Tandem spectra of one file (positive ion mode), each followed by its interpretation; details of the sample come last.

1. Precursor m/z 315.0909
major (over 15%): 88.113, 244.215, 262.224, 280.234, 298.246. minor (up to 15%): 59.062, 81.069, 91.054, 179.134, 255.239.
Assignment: Low-mass fragments fit 91.054 C7H7+, 88.113 C5H14N+. No formula scored well. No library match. Retention time: 4.7 min.

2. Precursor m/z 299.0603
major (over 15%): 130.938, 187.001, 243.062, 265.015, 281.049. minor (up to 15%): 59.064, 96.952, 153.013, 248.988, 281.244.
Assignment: Reads as siloxane background ion. (p = 0.95). Retention time: 5.2 min.

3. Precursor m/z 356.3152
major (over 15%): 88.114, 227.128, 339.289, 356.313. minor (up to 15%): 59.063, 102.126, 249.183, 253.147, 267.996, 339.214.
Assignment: Neutral losses: NH3 to 339.289. Low-mass fragments fit 102.126 C6H16N+. No formula scored well. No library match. Retention time: 5.3 min.

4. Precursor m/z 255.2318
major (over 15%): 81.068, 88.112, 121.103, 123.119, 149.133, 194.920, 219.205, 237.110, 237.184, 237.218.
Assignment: No formula scored well. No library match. Retention time: 5.3 min.

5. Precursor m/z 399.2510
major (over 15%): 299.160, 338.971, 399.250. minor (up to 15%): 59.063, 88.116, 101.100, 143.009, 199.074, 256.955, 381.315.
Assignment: Tri(butoxyethyl)phosphate, CCCCOCCOP(=O)(OCCOCCCC)OCCOCCCC or a close isomer (C18H39O7P, [M+H]+). Retention time: 5.3 min.

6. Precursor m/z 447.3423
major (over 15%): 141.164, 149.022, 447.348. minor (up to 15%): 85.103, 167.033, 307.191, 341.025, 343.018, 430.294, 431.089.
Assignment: Ion formula probably C28H47O4+. (p = 0.69). Retention time: 5.4 min.
Peaks:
- 141.164 C10H21+
- 149.022 C8H5O3+
- 167.033 C8H7O4+
- 307.191 C18H27O4+
- 447.348 precursor

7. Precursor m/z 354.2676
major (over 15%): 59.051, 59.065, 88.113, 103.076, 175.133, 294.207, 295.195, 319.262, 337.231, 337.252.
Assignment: Neutral losses: C3H9N to 295.195. Low-mass fragments fit 103.076 C5H11O2+, 88.113 C5H14N+. No formula scored well. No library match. Retention time: 5.6 min.

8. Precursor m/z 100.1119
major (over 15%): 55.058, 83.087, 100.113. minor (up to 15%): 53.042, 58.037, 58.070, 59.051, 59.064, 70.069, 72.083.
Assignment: Ion formula probably C6H14N+. The call may need more than this one scan. Retention time: 5.9 min.

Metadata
Study design: Glioblastoma stem-like cells (GSC 8-11) were transduced with lentiviral shRNA against ACADM (two hairpins) or a scrambled control to see how lipid levels change when ACADM is knocked down. Each sample was split into four replicates for lipidomics.
Material: standard lipid mix
Run type: standard
Data set: Metabolomics Workbench ST000819 - GNPS - Looking for changes in lipid levels with knock out of ACADM (shACADM) (part II)
Keywords: Metabolomics Workbench, ST000819, MS analysis
Accession: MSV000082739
